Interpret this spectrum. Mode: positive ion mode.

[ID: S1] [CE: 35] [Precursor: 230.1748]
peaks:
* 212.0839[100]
Best ion formula, uncertain: C12H24NO3+. Much of the strong signal is not assigned to this ion. Retention 3469 s.

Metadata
Acquired on: LTQ-FT (Thermo Fisher Scientific)
Sample metadata: blank or medium control
Title: LC-MS analysis of parsley
